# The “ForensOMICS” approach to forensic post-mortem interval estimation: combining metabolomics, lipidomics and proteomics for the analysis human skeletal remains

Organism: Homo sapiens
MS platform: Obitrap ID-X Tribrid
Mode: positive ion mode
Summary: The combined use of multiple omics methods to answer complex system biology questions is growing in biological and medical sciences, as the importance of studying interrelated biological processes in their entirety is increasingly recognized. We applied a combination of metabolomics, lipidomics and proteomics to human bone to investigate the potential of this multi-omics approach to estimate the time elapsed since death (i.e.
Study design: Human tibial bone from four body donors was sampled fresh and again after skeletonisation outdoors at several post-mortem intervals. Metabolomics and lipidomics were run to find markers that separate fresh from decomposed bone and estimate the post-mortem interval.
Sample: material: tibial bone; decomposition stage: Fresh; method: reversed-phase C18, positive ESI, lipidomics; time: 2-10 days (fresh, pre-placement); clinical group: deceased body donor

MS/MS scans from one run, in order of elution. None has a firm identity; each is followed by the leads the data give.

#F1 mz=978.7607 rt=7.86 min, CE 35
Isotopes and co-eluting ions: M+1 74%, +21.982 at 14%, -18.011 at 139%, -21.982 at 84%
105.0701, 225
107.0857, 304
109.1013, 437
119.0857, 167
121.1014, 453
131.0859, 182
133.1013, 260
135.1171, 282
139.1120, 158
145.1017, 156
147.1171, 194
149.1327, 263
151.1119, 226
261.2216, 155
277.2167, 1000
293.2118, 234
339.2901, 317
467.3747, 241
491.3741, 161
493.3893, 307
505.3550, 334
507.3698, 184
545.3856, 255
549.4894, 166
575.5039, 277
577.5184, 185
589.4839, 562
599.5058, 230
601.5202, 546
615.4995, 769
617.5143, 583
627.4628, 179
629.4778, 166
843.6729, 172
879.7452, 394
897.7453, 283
Low-mass fragments fit 151.1119 C10H15O+, 149.1327 C11H17+, 147.1171 C11H15+, 145.1017 C11H13+, 139.1120 C9H15O+, 133.1013 C10H13+, 131.0859 C10H11+, 119.0857 C9H11+, 109.1013 C8H13+, 107.0857 C8H11+, 105.0701 C8H9+.

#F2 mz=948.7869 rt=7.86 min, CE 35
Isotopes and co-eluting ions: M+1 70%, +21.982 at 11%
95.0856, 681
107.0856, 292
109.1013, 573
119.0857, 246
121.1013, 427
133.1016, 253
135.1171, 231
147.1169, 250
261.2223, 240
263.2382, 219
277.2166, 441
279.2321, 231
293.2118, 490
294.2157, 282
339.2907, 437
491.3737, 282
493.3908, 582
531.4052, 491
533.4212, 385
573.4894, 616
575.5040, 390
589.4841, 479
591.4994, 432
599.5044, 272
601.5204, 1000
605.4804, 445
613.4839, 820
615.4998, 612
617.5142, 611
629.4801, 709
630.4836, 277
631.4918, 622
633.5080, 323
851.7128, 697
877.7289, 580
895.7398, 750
Low-mass fragments fit 147.1169 C11H15+, 133.1016 C10H13+, 119.0857 C9H11+, 109.1013 C8H13+, 107.0856 C8H11+, 95.0856 C7H11+.

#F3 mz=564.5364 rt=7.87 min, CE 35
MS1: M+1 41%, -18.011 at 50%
82.0653, 39
250.2536, 75 (C17H32N+)
262.2536, 1000 (C18H32N+)
264.2692, 247 (C18H34N+)
280.2643, 107 (C18H34NO+)
282.2797, 28
516.5152, 25
528.5154, 55 (C36H66NO+ (2 H2O lost))
546.5261, 222 (C36H68NO2+ (H2O lost))
A weak lead: Cer 36:2;O2, C36H69NO3, [M+H]+.

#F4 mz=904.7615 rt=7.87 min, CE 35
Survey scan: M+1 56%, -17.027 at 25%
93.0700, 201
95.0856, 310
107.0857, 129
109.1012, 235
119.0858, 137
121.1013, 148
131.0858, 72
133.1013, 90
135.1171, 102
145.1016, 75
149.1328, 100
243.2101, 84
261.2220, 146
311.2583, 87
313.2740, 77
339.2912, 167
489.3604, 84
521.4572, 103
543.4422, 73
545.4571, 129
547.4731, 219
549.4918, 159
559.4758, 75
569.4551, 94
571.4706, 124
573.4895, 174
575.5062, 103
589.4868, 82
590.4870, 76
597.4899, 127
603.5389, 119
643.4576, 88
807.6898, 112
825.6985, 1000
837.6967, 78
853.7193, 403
Low-mass fragments fit 149.1328 C11H17+, 145.1016 C11H13+, 133.1013 C10H13+, 131.0858 C10H11+, 119.0858 C9H11+, 109.1012 C8H13+, 107.0857 C8H11+, 95.0856 C7H11+, 93.0700 C7H9+.

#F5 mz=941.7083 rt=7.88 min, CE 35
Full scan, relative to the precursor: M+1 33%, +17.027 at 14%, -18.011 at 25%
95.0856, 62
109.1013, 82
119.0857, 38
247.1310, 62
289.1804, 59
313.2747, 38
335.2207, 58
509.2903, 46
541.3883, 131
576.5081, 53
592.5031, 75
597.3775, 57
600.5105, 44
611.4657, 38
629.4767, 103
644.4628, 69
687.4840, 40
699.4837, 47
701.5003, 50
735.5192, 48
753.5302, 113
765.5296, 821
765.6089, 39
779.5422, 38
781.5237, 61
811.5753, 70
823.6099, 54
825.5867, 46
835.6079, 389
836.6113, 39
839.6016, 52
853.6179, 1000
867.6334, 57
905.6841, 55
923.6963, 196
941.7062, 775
Neutral losses: H2O to 923.6963. Low-mass fragments fit 109.1013 C8H13+, 95.0856 C7H11+.

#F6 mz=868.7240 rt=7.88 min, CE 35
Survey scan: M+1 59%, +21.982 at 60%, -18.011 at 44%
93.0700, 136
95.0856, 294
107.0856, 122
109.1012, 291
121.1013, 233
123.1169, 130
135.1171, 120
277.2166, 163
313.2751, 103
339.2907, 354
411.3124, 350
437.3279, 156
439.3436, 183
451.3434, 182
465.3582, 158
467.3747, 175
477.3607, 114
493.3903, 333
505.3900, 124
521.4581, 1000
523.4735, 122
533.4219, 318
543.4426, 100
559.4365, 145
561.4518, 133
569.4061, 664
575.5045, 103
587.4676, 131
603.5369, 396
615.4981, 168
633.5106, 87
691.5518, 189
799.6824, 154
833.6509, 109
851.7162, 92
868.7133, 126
Low-mass fragments fit 123.1169 C9H15+, 109.1012 C8H13+, 107.0856 C8H11+, 95.0856 C7H11+, 93.0700 C7H9+.

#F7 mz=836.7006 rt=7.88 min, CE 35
89.0597, 141
91.0543, 91 (C7H7+)
93.0700, 119 (C7H9+)
95.0856, 235 (C7H11+)
109.1013, 144 (C8H13+)
111.0442, 121 (C6H7O2+)
121.1013, 231
133.0862, 123
135.1171, 260
145.1013, 125 (C11H13+)
153.1276, 87 (C10H17O+)
163.1120, 287 (C11H15O+)
173.0966, 105 (C12H13O+)
181.1229, 163 (C11H17O2+)
184.0739, 92
191.1071, 154 (C12H15O2+)
227.1284, 211 (C12H19O4+)
245.1389, 191 (C12H21O5+)
265.1443, 301 (C15H21O4+)
283.1547, 389 (C15H23O5+)
313.2749, 106 (C19H37O3+)
339.2909, 149 (C21H39O3+)
519.3707, 186
521.3853, 211 (C31H53O6+)
521.4218, 87 (C32H57O5+)
527.3762, 129
537.3788, 477 (C31H53O7+)
539.3954, 574 (C31H55O7+)
545.3851, 363
547.4000, 249
563.3957, 547
565.4103, 366 (C33H57O7+)
575.5049, 1000 (C37H67O4+)
577.5176, 143 (C37H69O4+)
783.6158, 474
801.6279, 213
Tentative composition C50H94NO8+. The spectrum may be mixed.

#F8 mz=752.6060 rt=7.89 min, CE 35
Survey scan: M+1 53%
93.0700, 56 (C7H9+)
95.0857, 124 (C7H11+)
97.1014, 220 (C7H13+)
107.0857, 96 (C8H11+)
109.1014, 75 (C8H13+)
111.1171, 28
121.1014, 114
123.1171, 29
125.0963, 297 (C8H13O+)
135.1172, 85
147.1169, 25
153.0912, 43 (C9H13O2+)
171.1021, 111 (C9H15O3+)
189.1127, 237 (C9H17O4+)
209.1903, 25
227.1285, 1000 (C12H19O4+)
237.2219, 35
245.1393, 25
263.2372, 25
339.2918, 29
361.2777, 26
389.3075, 32
435.3134, 31
453.3232, 385 (C26H45O6+)
455.3382, 121 (C26H47O6+)
463.3443, 113
479.3371, 40
481.3544, 658 (C28H49O6+)
489.3596, 65
491.3750, 51 (C30H51O5+)
507.3698, 230 (C30H51O6+)
509.3854, 375 (C30H53O6+)
547.4738, 530 (C35H63O4+)
549.4896, 27
575.5023, 30
717.5686, 634 (C44H77O7+ (H2O + NH3 lost))
Tentative composition C44H82NO8+.

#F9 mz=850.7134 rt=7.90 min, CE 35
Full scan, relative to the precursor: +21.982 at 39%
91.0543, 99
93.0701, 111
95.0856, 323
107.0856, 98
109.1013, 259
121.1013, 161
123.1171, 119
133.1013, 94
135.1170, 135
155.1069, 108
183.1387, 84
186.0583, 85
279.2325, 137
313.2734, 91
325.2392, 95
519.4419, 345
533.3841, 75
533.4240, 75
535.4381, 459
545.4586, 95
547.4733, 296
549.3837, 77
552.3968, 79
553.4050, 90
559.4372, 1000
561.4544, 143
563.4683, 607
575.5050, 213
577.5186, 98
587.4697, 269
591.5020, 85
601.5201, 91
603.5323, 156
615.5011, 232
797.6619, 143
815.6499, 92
Low-mass fragments fit 155.1069 C9H15O2+, 133.1013 C10H13+, 123.1171 C9H15+, 109.1013 C8H13+, 107.0856 C8H11+, 95.0856 C7H11+, 93.0701 C7H9+, 91.0543 C7H7+.

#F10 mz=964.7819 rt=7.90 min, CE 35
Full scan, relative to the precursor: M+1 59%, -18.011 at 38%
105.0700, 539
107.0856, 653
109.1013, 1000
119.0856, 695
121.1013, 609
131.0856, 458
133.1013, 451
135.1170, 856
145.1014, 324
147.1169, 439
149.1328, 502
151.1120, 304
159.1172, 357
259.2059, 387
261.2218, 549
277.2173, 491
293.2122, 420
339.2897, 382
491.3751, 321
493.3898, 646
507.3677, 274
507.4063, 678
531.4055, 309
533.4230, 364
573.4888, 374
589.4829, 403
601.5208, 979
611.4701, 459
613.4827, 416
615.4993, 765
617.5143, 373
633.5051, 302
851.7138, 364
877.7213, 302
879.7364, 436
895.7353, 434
Low-mass fragments fit 159.1172 C12H15+, 151.1120 C10H15O+, 149.1328 C11H17+, 147.1169 C11H15+, 145.1014 C11H13+, 133.1013 C10H13+, 131.0856 C10H11+, 119.0856 C9H11+, 109.1013 C8H13+, 107.0856 C8H11+, 105.0700 C8H9+.

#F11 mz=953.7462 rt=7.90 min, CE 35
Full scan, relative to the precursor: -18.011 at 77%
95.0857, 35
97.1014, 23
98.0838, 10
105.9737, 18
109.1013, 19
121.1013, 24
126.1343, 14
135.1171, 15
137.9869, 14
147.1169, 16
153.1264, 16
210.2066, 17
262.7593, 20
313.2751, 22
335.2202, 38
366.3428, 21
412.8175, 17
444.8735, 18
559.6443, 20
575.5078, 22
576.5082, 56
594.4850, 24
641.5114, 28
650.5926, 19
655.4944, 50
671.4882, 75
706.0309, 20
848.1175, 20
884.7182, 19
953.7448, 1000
Tentative composition C59H101O9+.

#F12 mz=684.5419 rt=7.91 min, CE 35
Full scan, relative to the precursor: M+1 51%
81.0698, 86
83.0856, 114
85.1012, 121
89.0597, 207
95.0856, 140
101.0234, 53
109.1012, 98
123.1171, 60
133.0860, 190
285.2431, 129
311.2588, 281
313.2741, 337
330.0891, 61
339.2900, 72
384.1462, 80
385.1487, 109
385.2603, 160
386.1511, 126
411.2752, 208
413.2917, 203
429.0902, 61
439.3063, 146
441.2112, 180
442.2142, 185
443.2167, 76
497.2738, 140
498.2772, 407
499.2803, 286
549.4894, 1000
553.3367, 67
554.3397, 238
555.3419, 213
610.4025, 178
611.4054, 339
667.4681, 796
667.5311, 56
Low-mass fragments fit 133.0860 C6H13O3+, 123.1171 C9H15+, 109.1012 C8H13+, 101.0234 C4H5O3+, 95.0856 C7H11+, 89.0597 C4H9O2+, 85.1012 C6H13+, 83.0856 C6H11+, 81.0698 C6H9+. Commonly read as 133.0860 (polyethylene glycol unit), 89.0597 (polyethylene glycol unit), though other structures fit.

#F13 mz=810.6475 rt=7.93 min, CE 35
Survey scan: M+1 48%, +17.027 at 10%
93.0698, 105 (C7H9+)
95.0855, 205 (C7H11+)
109.1012, 220 (C8H13+)
111.0440, 85 (C6H7O2+)
119.0855, 79 (C9H11+)
121.1012, 181
135.1169, 164
145.1012, 89 (C11H13+)
153.1276, 83 (C10H17O+)
163.1119, 195 (C11H15O+)
173.0963, 89 (C12H13O+)
173.1172, 101 (C9H17O3+)
181.1224, 189 (C11H17O2+)
184.0735, 124 (C9H12O4+•)
191.1070, 123 (C12H15O2+)
227.1280, 146 (C12H19O4+)
245.1386, 93 (C12H21O5+)
265.1440, 306 (C15H21O4+)
283.1545, 331 (C15H23O5+)
311.2591, 94 (C19H35O3+)
313.2745, 97 (C19H37O3+)
339.2906, 102 (C21H39O3+)
493.3536, 232 (C29H49O6+)
501.3599, 131
511.3642, 523 (C29H51O7+)
513.3798, 165 (C29H53O7+)
519.3693, 370
521.3851, 253 (C31H53O6+)
537.3799, 802 (C31H53O7+)
539.3956, 530 (C31H55O7+)
547.4012, 202
549.4893, 1000 (C35H65O4+)
565.4111, 240 (C33H57O7+)
575.5050, 342 (C37H67O4+)
757.5997, 357 (C47H81O7+ (2 H2O + NH3 lost))
775.6107, 137 (C47H83O8+ (H2O + NH3 lost))
Tentative composition C47H88NO9+.

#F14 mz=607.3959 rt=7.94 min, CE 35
89.0598, 308
133.0861, 180
177.1125, 45
221.1395, 46
231.1184, 48
245.8742, 40
307.0462, 46
327.0791, 496 (C18H16O4P+)
383.1424, 472 (C22H24O4P+)
439.2049, 598 (C26H32O4P+ (C12H24 lost))
495.2676, 1000 (C30H40O4P+ (C8H16 lost))
541.1477, 50
551.3295, 604 (C34H48O4P+ (C4H8 lost))
607.3923, 266 (C38H56O4P+ (precursor))
Tentative composition C38H56O4P+. The spectrum may be mixed.

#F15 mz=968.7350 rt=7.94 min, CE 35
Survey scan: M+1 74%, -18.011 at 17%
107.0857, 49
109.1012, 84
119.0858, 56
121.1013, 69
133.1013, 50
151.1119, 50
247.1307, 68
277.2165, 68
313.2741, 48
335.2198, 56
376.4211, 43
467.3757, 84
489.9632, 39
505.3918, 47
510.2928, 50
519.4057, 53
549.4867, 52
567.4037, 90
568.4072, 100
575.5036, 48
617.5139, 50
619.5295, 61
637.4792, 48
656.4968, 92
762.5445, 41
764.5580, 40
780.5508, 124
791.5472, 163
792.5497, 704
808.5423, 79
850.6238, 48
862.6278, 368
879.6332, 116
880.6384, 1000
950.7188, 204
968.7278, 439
Low-mass fragments fit 119.0858 C9H11+, 109.1012 C8H13+.
